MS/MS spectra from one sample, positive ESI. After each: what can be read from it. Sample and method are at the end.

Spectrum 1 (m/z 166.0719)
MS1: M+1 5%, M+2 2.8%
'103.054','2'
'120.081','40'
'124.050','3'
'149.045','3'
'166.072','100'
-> Best ion formula, uncertain: C6H8N5O+. Elutes at 242 s. CE 35.

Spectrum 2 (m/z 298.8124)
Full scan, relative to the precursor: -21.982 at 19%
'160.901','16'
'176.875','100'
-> Reads as inorganic or metal-containing ion. Confidence 0.65. Elutes at 307 s. CE 35.

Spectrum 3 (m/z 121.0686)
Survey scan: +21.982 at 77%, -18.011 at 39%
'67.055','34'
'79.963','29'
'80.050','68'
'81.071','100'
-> Best ion formula, uncertain: C4H10NO3+. What was isolated is the M+1 isotope of that ion. Elutes at 389 s. CE 35.

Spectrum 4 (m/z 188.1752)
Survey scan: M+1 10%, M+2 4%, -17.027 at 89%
'72.081','100' <C4H10N+>
'100.076','94' <C5H10NO+ (loss of C4H12N2)>
'117.102','12' <C5H13N2O+ (loss of C4H9N)>
'171.149','23' <C9H19N2O+ (loss of NH3)>
'188.175','15' <precursor>
-> Tentatively N1-Acetylspermidine, CC(=O)NCCCNCCCCN (C9H21N3O, [M+H]+). Likely class: Carboximidic acids and derivatives. Confidence 0.52. Elutes at 607 s. CE 35.
Ranked candidates for C9H21N3O [M+H]+: N1-Acetylspermidine, CC(=O)NCCCNCCCCN (52%); N8-Acetylspermidine, CC(=O)NCCCCNCCCN (6%); other (42%)

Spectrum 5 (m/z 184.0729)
'61.524','7'
'75.510','9'
'86.097','76' <C5H12N+ (loss of H3PO4)>
'91.225','20'
'99.306','9'
'125.000','48' <C2H6O4P+ (loss of C3H9N)>
'140.408','9'
'176.323','9'
'184.073','100' <precursor>
-> Ion formula C5H15NO4P+; adduct and structure open. Confidence 0.95. Elutes at 627 s. CE 35.

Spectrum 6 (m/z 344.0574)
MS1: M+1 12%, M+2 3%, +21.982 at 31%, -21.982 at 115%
'77.919','16'
'97.049','17'
'152.032','56' <C5H7NNaO3+>
'170.043','72' <C5H9NNaO4+>
'215.016','100' <C6H8NaO7+>
'344.060','40' <precursor>
-> Best ion formula, uncertain: C11H15NNaO10+. Likely class: Carboxylic acids and derivatives. Confidence 0.81. Elutes at 761 s. CE 35.

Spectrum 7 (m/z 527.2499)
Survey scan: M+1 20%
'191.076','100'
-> Tentative formulas, best first: C33H36FN2OS+ (78% of fragment height); C28H36FN4O3S+ (78% of fragment height). The first would be C33H35FN2OS as [M+H]+. Elutes at 780 s. CE 35.

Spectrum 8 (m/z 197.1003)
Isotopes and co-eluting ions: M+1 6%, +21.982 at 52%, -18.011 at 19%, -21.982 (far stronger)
'121.018','27'
'137.069','71' <C5H10N2NaO+ (loss of CH4N2O)>
'138.053','88' <C5H9NNaO2+ (loss of CH5N3)>
'174.002','85'
'174.986','100'
'179.091','82' <C6H12N4NaO+ (loss of H2O)>
'180.074','38' <C6H11N3NaO2+ (loss of NH3)>
-> [M+Na]+ of C6H14N4O2, probably Arginine, NC(N)=NCCCC(N)C(=O)O. Likely class: Carboxylic acids and derivatives. Confidence 0.89. Elutes at 810 s. CE 35.
Ranked candidates for C6H14N4O2 [M+Na]+: Arginine, NC(N)=NCCCC(N)C(=O)O (89%); other (11%)

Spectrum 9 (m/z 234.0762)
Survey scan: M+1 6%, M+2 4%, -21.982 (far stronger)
'112.073','21' <C4H11NNaO+>
'144.993','100' <C3H6NaO3S+ (loss of C4H11NO)>
'163.003','5' <C3H8NaO4S+ (loss of C4H9N)>
'186.019','14'
'234.076','34' <precursor>
-> Tentatively C[N+](C)(CCO)CCCS(=O)(=O)[O-] (C7H17NO4S, [M+Na]+). Confidence 0.53. Elutes at 1075 s. CE 35.
Ranked candidates for C7H17NO4S [M+Na]+: C[N+](C)(CCO)CCCS(=O)(=O)[O-] (53%); other (47%)

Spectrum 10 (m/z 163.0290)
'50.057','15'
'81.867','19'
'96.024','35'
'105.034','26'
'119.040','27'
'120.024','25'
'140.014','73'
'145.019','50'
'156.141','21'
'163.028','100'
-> Precursor loses H2O to 145.019, HNCO to 120.024, CO2 to 119.040. The spectrum may be mixed. Elutes at 1353 s. CE 35.

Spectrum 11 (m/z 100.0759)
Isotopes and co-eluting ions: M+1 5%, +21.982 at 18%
'57.071','2' <C4H9+ (loss of HNCO)>
'72.045','3' <C3H6NO+ (loss of C2H4)>
'72.082','3' <C4H10N+ (loss of CO)>
'83.086','5'
'93.968','3'
'100.076','100' <precursor>
-> Best ion formula, uncertain: C5H10NO+. Confidence 0.51. Elutes at 1379 s. CE 35.
Ranked candidates for C5H9NO [M+H]+: Butyl isocyanate, CCCCN=C=O (30%); other (70%)

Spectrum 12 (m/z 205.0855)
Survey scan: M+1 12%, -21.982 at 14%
'51.999','4'
'57.071','5' <C4H9+>
'121.029','5' <C7H5O2+ (loss of C5H8O)>
'126.862','5'
'147.900','5'
'149.023','100' <C8H5O3+ (loss of C4H8)>
'152.045','5'
-> Likely Monobutyl phthalate, CCCCOC(=O)c1ccccc1C(=O)O or a close isomer (C12H14O4, [M+H-H2O]+). Confidence 0.85. Elutes at 1451 s. CE 35.
Ranked candidates for C12H14O4 [M+H-H2O]+: Monobutyl phthalate, CCCCOC(=O)c1ccccc1C(=O)O (40%); other (60%)

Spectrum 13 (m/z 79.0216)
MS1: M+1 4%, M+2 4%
'61.011','21' <C2H5S+ (loss of H2O)>
'62.019','6'
'62.991','3' <CH3OS+ (loss of CH4)>
'63.998','49'
'79.022','100' <precursor>
-> Likely Dimethyl sulfoxide, C[S+](C)[O-] or a close isomer (C2H6OS, [M+H]+). Confidence 0.87. Elutes at 1595 s. CE 35.
Ranked candidates for C2H6OS [M+H]+: Dimethyl sulfoxide, C[S+](C)[O-] (45%); other (55%)

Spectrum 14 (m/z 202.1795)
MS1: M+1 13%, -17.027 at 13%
'62.061','13' <C2H8NO+>
'69.001','8'
'102.009','8'
'102.091','59' <C5H12NO+>
'108.886','8'
'131.131','8'
'202.180','100' <precursor>
-> [M+H]+ of C11H23NO2, probably 4-Hydroxy-1-(2-hydroxyethyl)-2,2,6,6-tetramethylpiperidine, CC1(C)CC(O)CC(C)(C)N1CCO. Confidence 0.71. Elutes at 1679 s. CE 35.
Ranked candidates for C11H23NO2 [M+H]+: 4-Hydroxy-1-(2-hydroxyethyl)-2,2,6,6-tetramethylpiperidine, CC1(C)CC(O)CC(C)(C)N1CCO (71%); 1-(methoxymethyl)-2,2,6,6-tetramethylpiperidin-4-ol, COCN1C(C)(C)CC(O)CC1(C)C (3%); other (26%)

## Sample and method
Source: Mus musculus
Instrument: Thermo Q Exactive Orbitrap
Sample metadata: method: HILIC, polarity switching, 13C-glucose tracing; material: placenta; genotype: Akita (diabetic dam); chromatography: HILIC; SeQuant ZIC-HILIC (150 x 2.1mm,5um)
Data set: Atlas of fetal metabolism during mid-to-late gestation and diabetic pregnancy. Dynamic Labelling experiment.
